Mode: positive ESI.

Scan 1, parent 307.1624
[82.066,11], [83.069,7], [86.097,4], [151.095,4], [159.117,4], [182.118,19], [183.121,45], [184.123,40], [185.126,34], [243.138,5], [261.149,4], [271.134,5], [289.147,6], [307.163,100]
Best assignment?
By mass alone: 86.097 C5H12N+, 82.066 C5H8N+. tR 5.0 min.

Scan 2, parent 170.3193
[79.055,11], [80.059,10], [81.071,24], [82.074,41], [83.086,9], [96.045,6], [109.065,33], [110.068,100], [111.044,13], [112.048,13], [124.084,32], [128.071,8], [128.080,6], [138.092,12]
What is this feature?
Unknown. tR 5.0 min.

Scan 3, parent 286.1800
[91.055,1] C7H7+ loss of C11H17NO2, [96.081,17] C6H10N+ loss of C12H14O2, [165.091,2] C10H13O2+ loss of C8H11N, [191.106,2] C12H15O2+ loss of C6H9N, [205.122,3] C13H17O2+ loss of C5H7N, [209.116,2], [223.132,2], [226.159,5] C16H20N+ loss of C2H4O2, [233.117,3], [251.128,7], [268.099,1], [268.172,2], [269.138,4], [286.180,100] precursor
What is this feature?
Ion formula probably C18H24NO2+. tR 5.1 min.

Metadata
Source given for the study: environmental samples
MS platform: Q Exactive
Run details: treatment: xenobiotic mix spike; time: 20 h; setting: coastal seawater pier; dose: 100 ng; storage ph: 7; material: seawater extracted on PPL resin
Dataset: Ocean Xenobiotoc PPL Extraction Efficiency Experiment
